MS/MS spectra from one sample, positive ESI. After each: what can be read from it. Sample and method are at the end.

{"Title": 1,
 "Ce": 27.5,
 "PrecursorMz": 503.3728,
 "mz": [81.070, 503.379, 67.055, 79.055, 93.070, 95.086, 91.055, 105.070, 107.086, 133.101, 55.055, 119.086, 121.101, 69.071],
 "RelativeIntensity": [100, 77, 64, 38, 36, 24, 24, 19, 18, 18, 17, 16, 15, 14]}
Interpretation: Fragments with one fitting formula: 133.101 C10H13+, 121.101 C9H13+, 119.086 C9H11+, 107.086 C8H11+, 105.070 C8H9+, 95.086 C7H11+, 93.070 C7H9+, 91.055 C7H7+. Commonly read as 91.055 (benzyl or tropylium), though other structures fit.

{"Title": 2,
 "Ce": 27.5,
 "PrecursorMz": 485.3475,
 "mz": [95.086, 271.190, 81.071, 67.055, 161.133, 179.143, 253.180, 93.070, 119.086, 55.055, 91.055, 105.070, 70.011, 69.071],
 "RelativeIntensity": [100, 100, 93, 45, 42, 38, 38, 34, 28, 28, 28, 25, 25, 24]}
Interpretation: Ion C27H49O7+, likely [M+H]+ of C27H48O7; structure open. Class: Glycerolipids. Confidence 0.78.
Annotated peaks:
271.190 C15H27O4+
253.180 C15H25O3+
179.143 C12H19O+
161.133 C12H17+
119.086 C9H11+
105.070 C8H9+
95.086 C7H11+
93.070 C7H9+
91.055 C7H7+
81.071 C6H9+
69.071 C5H9+
67.055 C5H7+
55.055 C4H7+

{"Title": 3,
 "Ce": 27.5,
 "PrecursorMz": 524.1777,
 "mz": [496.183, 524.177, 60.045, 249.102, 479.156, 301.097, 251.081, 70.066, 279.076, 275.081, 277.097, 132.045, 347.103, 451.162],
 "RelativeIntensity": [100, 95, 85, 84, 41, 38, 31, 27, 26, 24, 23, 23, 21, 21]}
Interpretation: Losses from the precursor: CO to 496.183, CH3NO to 479.156.

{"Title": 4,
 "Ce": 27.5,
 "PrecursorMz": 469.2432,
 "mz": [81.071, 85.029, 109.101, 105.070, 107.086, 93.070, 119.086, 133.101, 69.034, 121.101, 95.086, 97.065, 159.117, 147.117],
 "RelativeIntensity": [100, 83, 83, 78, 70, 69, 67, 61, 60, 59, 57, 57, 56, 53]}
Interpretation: Ion C24H37O9+, likely [M+H]+ of C24H36O9; structure open. Confidence 0.79.
Annotated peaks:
159.117 C12H15+
147.117 C11H15+
133.101 C10H13+
121.101 C9H13+
119.086 C9H11+
109.101 C8H13+
107.086 C8H11+
105.070 C8H9+
97.065 C6H9O+
95.086 C7H11+
93.070 C7H9+
85.029 C4H5O2+
81.071 C6H9+
69.034 C4H5O+

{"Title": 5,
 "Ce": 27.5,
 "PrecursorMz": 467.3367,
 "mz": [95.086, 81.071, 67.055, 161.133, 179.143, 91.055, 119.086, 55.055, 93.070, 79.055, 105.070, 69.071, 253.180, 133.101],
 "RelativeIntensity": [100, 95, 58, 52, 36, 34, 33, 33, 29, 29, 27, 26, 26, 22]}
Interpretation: Best ion formula, uncertain: C27H47O6+. Confidence 0.69.
Annotated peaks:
253.180 C15H25O3+
179.143 C12H19O+
161.133 C12H17+
133.101 C10H13+
119.086 C9H11+
105.070 C8H9+
95.086 C7H11+
93.070 C7H9+
91.055 C7H7+
81.071 C6H9+
79.055 C6H7+
69.071 C5H9+
67.055 C5H7+
55.055 C4H7+

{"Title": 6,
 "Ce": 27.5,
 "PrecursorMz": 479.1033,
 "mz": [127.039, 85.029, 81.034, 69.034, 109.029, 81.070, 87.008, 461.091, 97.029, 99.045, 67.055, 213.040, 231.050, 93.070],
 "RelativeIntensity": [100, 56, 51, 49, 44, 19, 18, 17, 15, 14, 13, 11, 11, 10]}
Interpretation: Best ion formula, uncertain: C18H23O15+. Confidence 0.56.
Annotated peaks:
231.050 C9H11O7+
213.040 C9H9O6+
127.039 C6H7O3+
109.029 C6H5O2+
99.045 C5H7O2+
97.029 C5H5O2+
93.070 C7H9+
87.008 C3H3O3+
85.029 C4H5O2+
81.070 C6H9+
81.034 C5H5O+
69.034 C4H5O+
67.055 C5H7+

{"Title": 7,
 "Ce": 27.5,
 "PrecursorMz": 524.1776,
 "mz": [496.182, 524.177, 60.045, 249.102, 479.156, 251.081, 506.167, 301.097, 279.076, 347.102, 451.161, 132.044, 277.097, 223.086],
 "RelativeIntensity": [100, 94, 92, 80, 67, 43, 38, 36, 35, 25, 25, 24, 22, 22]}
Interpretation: Losses from the precursor: H2O to 506.167, CO to 496.182, CH3NO to 479.156.

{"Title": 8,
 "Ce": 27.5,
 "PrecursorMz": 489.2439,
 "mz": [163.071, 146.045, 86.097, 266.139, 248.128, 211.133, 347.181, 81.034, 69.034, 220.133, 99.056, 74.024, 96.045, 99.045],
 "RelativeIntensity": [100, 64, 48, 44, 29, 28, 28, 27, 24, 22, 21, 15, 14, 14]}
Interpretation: Fragments with one fitting formula: 146.045 C5H8NO4+, 99.056 C4H7N2O+.

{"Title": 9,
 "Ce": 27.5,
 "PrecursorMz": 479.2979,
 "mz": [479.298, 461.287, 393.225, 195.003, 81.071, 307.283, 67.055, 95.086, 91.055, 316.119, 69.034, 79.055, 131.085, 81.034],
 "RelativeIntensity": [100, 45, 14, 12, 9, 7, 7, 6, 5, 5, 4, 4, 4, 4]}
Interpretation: Best ion formula, uncertain: C25H44NaO7+. The call may need more than this one scan. Confidence 0.53.
Annotated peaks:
479.298 C25H44NaO7+ (precursor)
461.287 C25H42NaO6+ loss of H2O
393.225 C20H34NaO6+ loss of C5H10O
131.085 C10H11+
95.086 C7H11+
91.055 C7H7+
81.071 C6H9+
81.034 C5H5O+
79.055 C6H7+
69.034 C4H5O+
67.055 C5H7+

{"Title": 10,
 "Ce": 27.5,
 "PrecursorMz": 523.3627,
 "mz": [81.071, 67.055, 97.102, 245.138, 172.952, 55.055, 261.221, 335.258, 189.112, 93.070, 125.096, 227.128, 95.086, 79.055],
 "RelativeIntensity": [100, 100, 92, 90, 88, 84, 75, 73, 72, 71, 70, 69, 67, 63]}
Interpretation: Best ion formula, uncertain: C30H51O7+.
Annotated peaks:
335.258 C21H35O3+
261.221 C18H29O+
245.138 C12H21O5+
227.128 C12H19O4+
189.112 C9H17O4+
125.096 C8H13O+
97.102 C7H13+
95.086 C7H11+
93.070 C7H9+
81.071 C6H9+
79.055 C6H7+
67.055 C5H7+
55.055 C4H7+

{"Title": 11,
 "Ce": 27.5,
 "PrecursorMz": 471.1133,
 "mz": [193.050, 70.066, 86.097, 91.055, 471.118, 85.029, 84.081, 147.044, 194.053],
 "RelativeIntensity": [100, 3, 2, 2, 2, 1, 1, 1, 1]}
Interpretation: Best ion formula, uncertain: C20H23O13+. Confidence 0.71.
Annotated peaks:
471.118 C20H23O13+ (precursor)
193.050 C10H9O4+

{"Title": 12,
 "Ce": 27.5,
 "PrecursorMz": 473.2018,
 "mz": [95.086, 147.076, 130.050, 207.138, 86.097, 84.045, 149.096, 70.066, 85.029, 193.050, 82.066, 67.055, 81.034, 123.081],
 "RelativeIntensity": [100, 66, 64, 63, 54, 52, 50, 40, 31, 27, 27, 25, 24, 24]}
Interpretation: Losses from the precursor: C12H20O10 to 149.096. Fragments with one fitting formula: 149.096 C10H13O+, 147.076 C5H11N2O3+, 130.050 C5H8NO3+, 123.081 C8H11O+, 95.086 C7H11+, 82.066 C5H8N+.

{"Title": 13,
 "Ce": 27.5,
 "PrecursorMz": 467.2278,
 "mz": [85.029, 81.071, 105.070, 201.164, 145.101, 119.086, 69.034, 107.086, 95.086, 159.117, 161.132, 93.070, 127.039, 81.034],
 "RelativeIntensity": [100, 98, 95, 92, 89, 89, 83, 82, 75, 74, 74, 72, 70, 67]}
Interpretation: Fragments with one fitting formula: 161.132 C12H17+, 159.117 C12H15+, 145.101 C11H13+, 127.039 C6H7O3+, 119.086 C9H11+, 107.086 C8H11+, 105.070 C8H9+.

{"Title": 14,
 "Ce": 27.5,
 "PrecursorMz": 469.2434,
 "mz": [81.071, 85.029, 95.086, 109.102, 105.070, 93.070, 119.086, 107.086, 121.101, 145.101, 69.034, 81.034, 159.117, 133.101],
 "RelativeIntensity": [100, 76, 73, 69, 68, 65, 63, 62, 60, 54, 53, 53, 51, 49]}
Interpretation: Ion C24H37O9+, likely [M+H]+ of C24H36O9; structure open. Confidence 0.80.
Annotated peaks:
159.117 C12H15+
145.101 C11H13+
133.101 C10H13+
121.101 C9H13+
119.086 C9H11+
109.102 C8H13+
107.086 C8H11+
105.070 C8H9+
95.086 C7H11+
93.070 C7H9+
85.029 C4H5O2+
81.071 C6H9+
81.034 C5H5O+
69.034 C4H5O+

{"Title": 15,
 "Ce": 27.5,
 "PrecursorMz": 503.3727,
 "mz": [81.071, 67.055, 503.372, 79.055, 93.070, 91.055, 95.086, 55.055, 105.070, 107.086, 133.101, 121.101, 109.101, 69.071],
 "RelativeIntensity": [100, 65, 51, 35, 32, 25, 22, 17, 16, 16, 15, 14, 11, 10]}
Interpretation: Best ion formula, uncertain: C31H51O5+. Confidence 0.77.
Annotated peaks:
503.372 C31H51O5+ (precursor)
133.101 C10H13+
121.101 C9H13+
109.101 C8H13+
107.086 C8H11+
105.070 C8H9+
95.086 C7H11+
93.070 C7H9+
91.055 C7H7+
81.071 C6H9+
79.055 C6H7+
69.071 C5H9+
67.055 C5H7+
55.055 C4H7+

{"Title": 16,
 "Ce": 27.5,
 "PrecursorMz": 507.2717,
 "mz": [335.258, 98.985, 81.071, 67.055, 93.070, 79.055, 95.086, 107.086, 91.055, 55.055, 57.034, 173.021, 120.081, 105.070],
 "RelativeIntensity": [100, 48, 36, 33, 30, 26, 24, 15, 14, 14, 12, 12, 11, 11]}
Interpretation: Fragments with one fitting formula: 120.081 C8H10N+, 107.086 C8H11+, 105.070 C8H9+, 93.070 C7H9+.

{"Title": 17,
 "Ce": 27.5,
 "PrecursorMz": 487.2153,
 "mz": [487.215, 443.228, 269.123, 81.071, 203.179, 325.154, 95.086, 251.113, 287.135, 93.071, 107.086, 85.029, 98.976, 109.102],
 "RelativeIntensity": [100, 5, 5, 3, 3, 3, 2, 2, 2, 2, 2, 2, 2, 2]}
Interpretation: Fragments with one fitting formula: 109.102 C8H13+, 107.086 C8H11+, 95.086 C7H11+.

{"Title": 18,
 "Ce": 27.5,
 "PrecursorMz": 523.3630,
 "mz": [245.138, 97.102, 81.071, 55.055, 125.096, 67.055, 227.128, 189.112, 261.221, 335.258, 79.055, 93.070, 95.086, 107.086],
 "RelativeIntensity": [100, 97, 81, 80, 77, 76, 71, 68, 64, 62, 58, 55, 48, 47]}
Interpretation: Best ion formula, uncertain: C30H51O7+.
Annotated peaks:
335.258 C21H35O3+
261.221 C18H29O+
245.138 C12H21O5+
227.128 C12H19O4+
189.112 C9H17O4+
125.096 C8H13O+
107.086 C8H11+
97.102 C7H13+
95.086 C7H11+
93.070 C7H9+
81.071 C6H9+
79.055 C6H7+
67.055 C5H7+
55.055 C4H7+

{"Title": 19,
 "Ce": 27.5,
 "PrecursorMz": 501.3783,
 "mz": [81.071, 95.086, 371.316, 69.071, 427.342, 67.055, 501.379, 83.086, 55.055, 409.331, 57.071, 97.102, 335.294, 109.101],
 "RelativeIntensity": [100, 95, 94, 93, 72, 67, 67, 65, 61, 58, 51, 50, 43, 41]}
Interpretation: Fragments with one fitting formula: 109.101 C8H13+, 97.102 C7H13+, 95.086 C7H11+.

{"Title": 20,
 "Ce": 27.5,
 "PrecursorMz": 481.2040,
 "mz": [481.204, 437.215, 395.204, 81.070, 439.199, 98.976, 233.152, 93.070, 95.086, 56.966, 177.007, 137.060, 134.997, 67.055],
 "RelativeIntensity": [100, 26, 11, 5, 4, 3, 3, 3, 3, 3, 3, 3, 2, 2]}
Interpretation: Losses from the precursor: CO2 to 437.215, C3H2O3 to 395.204. Fragments with one fitting formula: 137.060 C8H9O2+, 95.086 C7H11+, 93.070 C7H9+, 81.070 C6H9+.

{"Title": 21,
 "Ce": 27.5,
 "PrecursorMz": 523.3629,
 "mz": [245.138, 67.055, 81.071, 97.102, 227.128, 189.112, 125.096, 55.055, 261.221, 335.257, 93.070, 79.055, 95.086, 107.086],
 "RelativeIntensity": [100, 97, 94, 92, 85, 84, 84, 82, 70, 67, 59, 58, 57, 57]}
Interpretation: Best ion formula, uncertain: C30H51O7+.
Annotated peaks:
261.221 C18H29O+
245.138 C12H21O5+
227.128 C12H19O4+
189.112 C9H17O4+
125.096 C8H13O+
107.086 C8H11+
97.102 C7H13+
95.086 C7H11+
93.070 C7H9+
81.071 C6H9+
79.055 C6H7+
67.055 C5H7+
55.055 C4H7+

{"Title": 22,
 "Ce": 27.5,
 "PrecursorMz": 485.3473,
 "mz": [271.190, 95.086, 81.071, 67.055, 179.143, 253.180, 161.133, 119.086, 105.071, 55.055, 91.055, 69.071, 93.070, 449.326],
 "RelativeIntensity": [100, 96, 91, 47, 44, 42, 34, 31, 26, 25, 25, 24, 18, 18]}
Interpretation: Ion C27H49O7+, likely [M+H]+ of C27H48O7; structure open. Class: Glycerolipids. Confidence 0.78.
Annotated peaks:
449.326 C27H45O5+ loss of 2 H2O
271.190 C15H27O4+
253.180 C15H25O3+
179.143 C12H19O+
161.133 C12H17+
119.086 C9H11+
105.071 C8H9+
95.086 C7H11+
93.070 C7H9+
91.055 C7H7+
81.071 C6H9+
69.071 C5H9+
67.055 C5H7+
55.055 C4H7+

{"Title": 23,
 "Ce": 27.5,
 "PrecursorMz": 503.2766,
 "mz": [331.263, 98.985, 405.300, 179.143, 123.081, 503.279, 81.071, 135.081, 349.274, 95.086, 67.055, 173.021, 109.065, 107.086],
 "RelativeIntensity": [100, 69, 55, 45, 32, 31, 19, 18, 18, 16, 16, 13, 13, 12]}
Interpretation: Best ion formula, uncertain: C25H44O8P+. Confidence 0.56.
Annotated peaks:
503.279 C25H44O8P+ (precursor)
405.300 C25H41O4+ loss of H3PO4
349.274 C22H37O3+
331.263 C22H35O2+
179.143 C12H19O+
173.021 C3H10O6P+
135.081 C9H11O+
123.081 C8H11O+
109.065 C7H9O+
107.086 C8H11+
98.985 H4O4P+
95.086 C7H11+
81.071 C6H9+
67.055 C5H7+

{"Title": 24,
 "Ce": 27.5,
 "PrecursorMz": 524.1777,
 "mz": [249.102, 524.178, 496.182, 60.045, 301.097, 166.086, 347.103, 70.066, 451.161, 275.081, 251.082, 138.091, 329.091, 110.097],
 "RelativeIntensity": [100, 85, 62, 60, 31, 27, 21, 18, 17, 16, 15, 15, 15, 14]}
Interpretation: Losses from the precursor: CO to 496.182. Fragments with one fitting formula: 166.086 C9H12NO2+, 138.091 C8H12NO+, 110.097 C7H12N+.

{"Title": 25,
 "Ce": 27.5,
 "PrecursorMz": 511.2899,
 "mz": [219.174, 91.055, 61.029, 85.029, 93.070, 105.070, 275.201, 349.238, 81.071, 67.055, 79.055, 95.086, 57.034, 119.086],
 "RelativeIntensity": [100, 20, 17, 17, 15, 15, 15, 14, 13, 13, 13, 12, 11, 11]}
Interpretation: Best ion formula, uncertain: C27H43O9+. Confidence 0.78.
Annotated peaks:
349.238 C21H33O4+
275.201 C18H27O2+
219.174 C15H23O+
119.086 C9H11+
105.070 C8H9+
95.086 C7H11+
93.070 C7H9+
91.055 C7H7+
85.029 C4H5O2+
81.071 C6H9+
79.055 C6H7+
67.055 C5H7+
61.029 C2H5O2+
57.034 C3H5O+

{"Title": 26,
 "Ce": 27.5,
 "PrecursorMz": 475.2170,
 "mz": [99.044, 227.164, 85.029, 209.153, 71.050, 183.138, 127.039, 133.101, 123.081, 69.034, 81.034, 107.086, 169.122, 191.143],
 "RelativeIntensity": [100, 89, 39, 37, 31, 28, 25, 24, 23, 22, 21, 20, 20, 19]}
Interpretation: Fragments with one fitting formula: 133.101 C10H13+, 127.039 C6H7O3+, 123.081 C8H11O+, 107.086 C8H11+, 99.044 C5H7O2+.

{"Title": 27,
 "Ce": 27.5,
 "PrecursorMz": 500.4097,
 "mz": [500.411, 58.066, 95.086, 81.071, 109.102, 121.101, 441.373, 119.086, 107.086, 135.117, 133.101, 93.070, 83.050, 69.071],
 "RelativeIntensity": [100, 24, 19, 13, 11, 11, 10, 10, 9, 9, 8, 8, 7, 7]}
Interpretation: Ion C32H54NO3+, likely [M+H]+ of C32H53NO3; structure open. Class: Prenol lipids. Confidence 0.72.
Annotated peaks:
500.411 C32H54NO3+ (precursor)
441.373 C30H49O2+ loss of C2H5NO
135.117 C10H15+
133.101 C10H13+
121.101 C9H13+
119.086 C9H11+
109.102 C8H13+
107.086 C8H11+
95.086 C7H11+
93.070 C7H9+
83.050 C5H7O+
81.071 C6H9+
69.071 C5H9+
58.066 C3H8N+

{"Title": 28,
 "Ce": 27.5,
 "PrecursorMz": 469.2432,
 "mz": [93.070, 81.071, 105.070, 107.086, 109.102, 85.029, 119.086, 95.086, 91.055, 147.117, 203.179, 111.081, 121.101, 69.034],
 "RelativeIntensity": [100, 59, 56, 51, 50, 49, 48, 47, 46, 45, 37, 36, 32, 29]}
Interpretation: Ion C24H37O9+, likely [M+H]+ of C24H36O9; structure open. Confidence 0.79.
Annotated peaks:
203.179 C15H23+
147.117 C11H15+
121.101 C9H13+
119.086 C9H11+
111.081 C7H11O+
109.102 C8H13+
107.086 C8H11+
105.070 C8H9+
95.086 C7H11+
93.070 C7H9+
91.055 C7H7+
85.029 C4H5O2+
81.071 C6H9+
69.034 C4H5O+

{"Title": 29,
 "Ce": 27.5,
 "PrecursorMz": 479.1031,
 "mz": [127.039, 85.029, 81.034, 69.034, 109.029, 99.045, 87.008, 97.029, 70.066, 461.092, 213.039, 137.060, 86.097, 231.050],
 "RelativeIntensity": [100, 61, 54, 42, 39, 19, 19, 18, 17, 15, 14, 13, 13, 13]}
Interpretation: Losses from the precursor: H2O to 461.092. Fragments with one fitting formula: 137.060 C8H9O2+, 127.039 C6H7O3+, 109.029 C6H5O2+, 99.045 C5H7O2+, 97.029 C5H5O2+, 86.097 C5H12N+.

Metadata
Organism listed for the study: Hemerocallis fulva
Acquired on: Q Exactive
Data set: Reference metabolome of Hemerocallis fulva, several tissues, redundant spectra removed
